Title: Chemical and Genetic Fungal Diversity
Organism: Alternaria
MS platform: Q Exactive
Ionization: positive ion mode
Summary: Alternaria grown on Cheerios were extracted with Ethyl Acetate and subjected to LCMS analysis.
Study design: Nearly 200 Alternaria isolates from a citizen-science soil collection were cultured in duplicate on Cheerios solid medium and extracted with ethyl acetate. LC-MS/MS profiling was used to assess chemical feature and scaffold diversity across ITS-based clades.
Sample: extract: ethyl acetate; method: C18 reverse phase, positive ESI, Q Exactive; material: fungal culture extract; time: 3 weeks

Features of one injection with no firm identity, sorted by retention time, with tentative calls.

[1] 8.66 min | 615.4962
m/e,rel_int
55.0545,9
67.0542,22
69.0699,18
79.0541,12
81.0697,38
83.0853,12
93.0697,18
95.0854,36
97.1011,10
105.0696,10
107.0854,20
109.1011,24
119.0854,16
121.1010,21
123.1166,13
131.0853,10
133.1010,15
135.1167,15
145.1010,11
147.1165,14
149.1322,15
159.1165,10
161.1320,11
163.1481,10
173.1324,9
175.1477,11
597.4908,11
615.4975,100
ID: Small ions: 119.0854 C9H11+, 109.1011 C8H13+, 107.0854 C8H11+, 95.0854 C7H11+, 93.0697 C7H9+, 81.0697 C6H9+, 69.0699 C5H9+, 67.0542 C5H7+.

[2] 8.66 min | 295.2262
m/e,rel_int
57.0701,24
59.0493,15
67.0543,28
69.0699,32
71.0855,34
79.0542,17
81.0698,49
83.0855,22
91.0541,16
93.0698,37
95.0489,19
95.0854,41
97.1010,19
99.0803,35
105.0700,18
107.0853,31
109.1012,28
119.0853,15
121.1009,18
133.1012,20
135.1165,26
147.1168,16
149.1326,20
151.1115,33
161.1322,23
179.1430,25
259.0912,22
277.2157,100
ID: Precursor loses H2O to 277.2157. Peaks explained: 277.2157 C18H29O2+, 95.0854 C7H11+, 93.0698 C7H9+, 81.0698 C6H9+. C18H31O3+; most likely C18H30O3 as [M+H]+. No structure assigned. Likely class: Fatty Acyls. Confidence 0.81.

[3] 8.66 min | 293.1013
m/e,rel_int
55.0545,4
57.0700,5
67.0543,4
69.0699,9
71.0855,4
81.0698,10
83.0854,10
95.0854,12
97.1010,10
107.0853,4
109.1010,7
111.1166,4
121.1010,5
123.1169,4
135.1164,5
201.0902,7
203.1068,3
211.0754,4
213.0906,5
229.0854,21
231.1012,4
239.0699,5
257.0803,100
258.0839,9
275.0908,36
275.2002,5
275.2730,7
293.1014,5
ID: Precursor loses H2O to 275.0908, 2 H2O to 257.0803, CH2O2 + H2O to 229.0854. Main product ions: 275.0908 C15H15O5+, 257.0803 C15H13O4+, 229.0854 C14H13O3+. [M+H]+ of C15H16O6, probably Altenuene, COc1cc(O)c2c(c1)C1=CC(O)C(O)CC1(C)OC2=O. Confidence 0.88.
Chance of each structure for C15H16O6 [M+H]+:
Altenuene, COc1cc(O)c2c(c1)C1=CC(O)C(O)CC1(C)OC2=O 88%
other 12%

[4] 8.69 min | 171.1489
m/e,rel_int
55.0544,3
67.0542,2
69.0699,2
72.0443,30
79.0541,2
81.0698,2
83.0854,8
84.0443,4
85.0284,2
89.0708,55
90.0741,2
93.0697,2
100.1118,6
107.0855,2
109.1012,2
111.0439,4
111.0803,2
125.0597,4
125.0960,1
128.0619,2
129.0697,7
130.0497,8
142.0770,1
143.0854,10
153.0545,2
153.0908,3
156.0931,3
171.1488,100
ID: Assigned ions: 89.0708 C3H9N2O+, 72.0443 C3H6NO+. [M+H]+ of C9H18N2O; best candidate, uncertain: 3-Cyclohexyl-1,1-dimethylurea, CN(C)C(=O)NC1CCCCC1. Confidence 0.60.
Chance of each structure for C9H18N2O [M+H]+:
3-Cyclohexyl-1,1-dimethylurea, CN(C)C(=O)NC1CCCCC1 60%
other 40%

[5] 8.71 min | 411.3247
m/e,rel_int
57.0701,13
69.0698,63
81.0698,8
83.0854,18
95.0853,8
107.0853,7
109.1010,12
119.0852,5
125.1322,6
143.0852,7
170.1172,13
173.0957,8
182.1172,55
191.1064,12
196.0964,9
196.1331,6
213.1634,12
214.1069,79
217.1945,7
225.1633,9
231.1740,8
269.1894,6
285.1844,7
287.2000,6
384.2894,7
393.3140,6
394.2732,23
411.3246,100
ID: Best ion formula, uncertain: C28H43O2+. A better scan would help confirm this.

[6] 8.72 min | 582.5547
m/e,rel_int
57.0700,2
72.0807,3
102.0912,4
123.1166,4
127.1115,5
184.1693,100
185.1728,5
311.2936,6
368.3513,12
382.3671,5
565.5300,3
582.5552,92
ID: Best ion formula, uncertain: C35H72N3O3+. A better scan would help confirm this. Confidence 0.71.

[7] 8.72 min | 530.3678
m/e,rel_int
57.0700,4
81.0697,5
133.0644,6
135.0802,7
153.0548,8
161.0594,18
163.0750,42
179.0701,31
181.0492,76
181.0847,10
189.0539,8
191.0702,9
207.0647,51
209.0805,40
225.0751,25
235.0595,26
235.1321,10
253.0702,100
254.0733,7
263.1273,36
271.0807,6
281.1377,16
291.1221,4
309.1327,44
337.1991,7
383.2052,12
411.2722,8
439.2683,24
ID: Assigned ions: 253.0702 C12H13O6+, 181.0492 C9H9O4+. C28H52NO8+; most likely C28H48O8 as [M+NH4]+. No structure assigned. Confidence 0.87.

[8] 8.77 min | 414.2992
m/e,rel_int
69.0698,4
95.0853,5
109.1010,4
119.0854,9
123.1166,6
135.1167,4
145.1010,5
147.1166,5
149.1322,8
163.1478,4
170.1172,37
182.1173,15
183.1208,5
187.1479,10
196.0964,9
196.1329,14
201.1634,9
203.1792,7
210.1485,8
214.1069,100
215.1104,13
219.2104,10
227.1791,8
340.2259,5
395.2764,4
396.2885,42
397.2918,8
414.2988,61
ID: Precursor loses H2O to 396.2885. Fragments: 396.2885 C26H38NO2+, 182.1173 C10H16NO2+, 170.1172 C9H16NO2+. C26H40NO3+; most likely C26H39NO3 as [M+H]+. No structure assigned. Confidence 0.99.
Chance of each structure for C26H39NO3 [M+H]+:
CC=C(C)C1C=CC2CC(C)CC(C)C2C1C(O)=C1C(=O)C(C(C)CC)N(C)C1=O 28%
Trichobotrysin E, CC=C(C)C1C(C)=CC2CCCC(C)C2C1C(O)=C1C(=O)C(C(C)CC)N(C)C1=O 17%
other 55%

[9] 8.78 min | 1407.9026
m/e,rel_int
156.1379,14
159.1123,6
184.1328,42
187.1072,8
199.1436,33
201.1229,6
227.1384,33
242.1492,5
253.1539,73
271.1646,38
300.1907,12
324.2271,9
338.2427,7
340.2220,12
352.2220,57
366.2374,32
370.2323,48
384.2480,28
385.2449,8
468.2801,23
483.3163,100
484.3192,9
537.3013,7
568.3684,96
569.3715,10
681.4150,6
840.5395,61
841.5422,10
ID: Small ions: 159.1123 C7H15N2O2+, 156.1379 C9H18NO+.

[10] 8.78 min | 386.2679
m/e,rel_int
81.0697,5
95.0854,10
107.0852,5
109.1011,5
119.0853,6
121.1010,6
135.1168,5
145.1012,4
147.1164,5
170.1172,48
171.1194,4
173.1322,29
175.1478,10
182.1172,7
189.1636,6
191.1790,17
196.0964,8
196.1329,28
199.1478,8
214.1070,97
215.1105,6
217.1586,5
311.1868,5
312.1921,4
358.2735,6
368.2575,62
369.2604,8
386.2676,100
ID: Precursor loses H2O to 368.2575. Fragments: 368.2575 C24H34NO2+, 170.1172 C9H16NO2+. C24H36NO3+; most likely C24H35NO3 as [M+H]+. No structure assigned. Confidence 0.92.

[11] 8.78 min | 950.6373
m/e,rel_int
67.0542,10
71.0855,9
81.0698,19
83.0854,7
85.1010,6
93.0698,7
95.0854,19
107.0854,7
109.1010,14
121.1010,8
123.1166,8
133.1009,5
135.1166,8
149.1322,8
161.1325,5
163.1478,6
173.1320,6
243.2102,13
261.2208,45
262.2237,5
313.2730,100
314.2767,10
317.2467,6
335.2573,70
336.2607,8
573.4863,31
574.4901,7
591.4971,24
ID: Small ions: 149.1322 C11H17+, 135.1166 C10H15+, 123.1166 C9H15+, 109.1010 C8H13+, 95.0854 C7H11+, 81.0698 C6H9+, 71.0855 C5H11+, 67.0542 C5H7+.

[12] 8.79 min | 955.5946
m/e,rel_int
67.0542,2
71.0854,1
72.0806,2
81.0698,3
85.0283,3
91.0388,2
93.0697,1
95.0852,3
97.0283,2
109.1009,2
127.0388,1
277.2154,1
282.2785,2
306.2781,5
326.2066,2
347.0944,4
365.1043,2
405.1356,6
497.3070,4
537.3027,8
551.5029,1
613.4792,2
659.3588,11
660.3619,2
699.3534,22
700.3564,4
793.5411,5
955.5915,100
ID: Precursor loses C6H10O5 to 793.5411. Small ions: 109.1009 C8H13+, 97.0283 C5H5O2+, 95.0852 C7H11+, 91.0388 C3H7O3+, 85.0283 C4H5O2+, 81.0698 C6H9+, 72.0806 C4H10N+, 67.0542 C5H7+.

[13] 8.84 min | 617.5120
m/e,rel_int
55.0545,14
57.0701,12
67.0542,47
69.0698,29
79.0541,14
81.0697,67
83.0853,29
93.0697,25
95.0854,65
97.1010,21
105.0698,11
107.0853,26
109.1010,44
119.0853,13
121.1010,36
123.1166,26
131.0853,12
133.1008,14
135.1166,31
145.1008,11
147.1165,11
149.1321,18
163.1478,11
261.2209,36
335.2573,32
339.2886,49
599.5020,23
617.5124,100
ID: Precursor loses H2O to 599.5020. Assigned ions: 339.2886 C21H39O3+, 95.0854 C7H11+, 81.0697 C6H9+. Best ion formula, uncertain: C39H69O5+. Confidence 0.70.

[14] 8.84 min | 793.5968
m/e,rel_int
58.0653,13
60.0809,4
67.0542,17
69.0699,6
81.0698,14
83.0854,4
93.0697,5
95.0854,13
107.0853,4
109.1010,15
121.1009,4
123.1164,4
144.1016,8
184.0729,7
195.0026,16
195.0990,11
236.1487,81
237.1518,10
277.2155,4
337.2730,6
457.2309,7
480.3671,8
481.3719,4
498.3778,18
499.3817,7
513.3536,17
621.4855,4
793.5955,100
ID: Best ion formula, uncertain: C48H82NaO7+. A better scan would help confirm this.

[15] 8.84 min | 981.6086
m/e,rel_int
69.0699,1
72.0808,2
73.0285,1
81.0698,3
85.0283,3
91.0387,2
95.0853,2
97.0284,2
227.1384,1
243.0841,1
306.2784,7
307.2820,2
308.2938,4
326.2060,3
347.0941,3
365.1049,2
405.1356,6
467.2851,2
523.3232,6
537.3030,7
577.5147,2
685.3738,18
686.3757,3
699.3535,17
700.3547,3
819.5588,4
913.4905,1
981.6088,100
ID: Precursor loses C6H10O5 to 819.5588. Small ions: 97.0284 C5H5O2+, 95.0853 C7H11+, 91.0387 C3H7O3+, 85.0283 C4H5O2+, 81.0698 C6H9+, 73.0285 C3H5O2+, 72.0808 C4H10N+, 69.0699 C5H9+.

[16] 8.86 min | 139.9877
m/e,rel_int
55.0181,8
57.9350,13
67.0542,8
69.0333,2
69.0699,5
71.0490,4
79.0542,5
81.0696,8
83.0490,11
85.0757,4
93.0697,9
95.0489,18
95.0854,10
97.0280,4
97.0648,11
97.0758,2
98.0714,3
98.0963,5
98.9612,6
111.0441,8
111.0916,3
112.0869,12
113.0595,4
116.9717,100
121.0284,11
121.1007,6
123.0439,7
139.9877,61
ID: Reads as inorganic or metal-containing ion. A better scan would help confirm this. Confidence 0.78.

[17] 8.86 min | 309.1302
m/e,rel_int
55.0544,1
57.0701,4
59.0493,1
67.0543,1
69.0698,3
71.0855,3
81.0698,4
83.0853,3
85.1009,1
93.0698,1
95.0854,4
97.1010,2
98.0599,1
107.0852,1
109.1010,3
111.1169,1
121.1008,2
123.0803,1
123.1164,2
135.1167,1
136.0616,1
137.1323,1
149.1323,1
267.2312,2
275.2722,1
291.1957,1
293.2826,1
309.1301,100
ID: Main product ions: 95.0854 C7H11+, 81.0698 C6H9+. C14H22NaO6+; most likely C14H22O6 as [M+Na]+. No structure assigned. Confidence 0.75.

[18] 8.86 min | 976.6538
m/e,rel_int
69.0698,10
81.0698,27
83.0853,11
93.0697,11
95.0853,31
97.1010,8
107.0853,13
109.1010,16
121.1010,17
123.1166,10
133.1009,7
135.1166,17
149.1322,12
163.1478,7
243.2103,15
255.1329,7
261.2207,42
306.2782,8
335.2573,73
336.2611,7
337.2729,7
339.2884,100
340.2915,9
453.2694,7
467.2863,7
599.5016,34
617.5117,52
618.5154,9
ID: Small ions: 149.1322 C11H17+, 135.1166 C10H15+, 109.1010 C8H13+, 107.0853 C8H11+, 95.0853 C7H11+, 93.0697 C7H9+, 83.0853 C6H11+, 81.0698 C6H9+.

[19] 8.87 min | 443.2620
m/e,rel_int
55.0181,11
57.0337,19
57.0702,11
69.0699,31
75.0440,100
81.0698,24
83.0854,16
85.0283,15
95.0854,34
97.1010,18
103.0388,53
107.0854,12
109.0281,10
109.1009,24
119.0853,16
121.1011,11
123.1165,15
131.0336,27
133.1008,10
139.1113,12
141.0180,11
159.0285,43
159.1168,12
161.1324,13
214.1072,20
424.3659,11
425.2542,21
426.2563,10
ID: Fragment formulas: 159.0285 C6H7O5+, 103.0388 C4H7O3+, 75.0440 C3H7O2+. C23H39O8+; most likely C23H38O8 as [M+H]+. No structure assigned. Confidence 0.75.
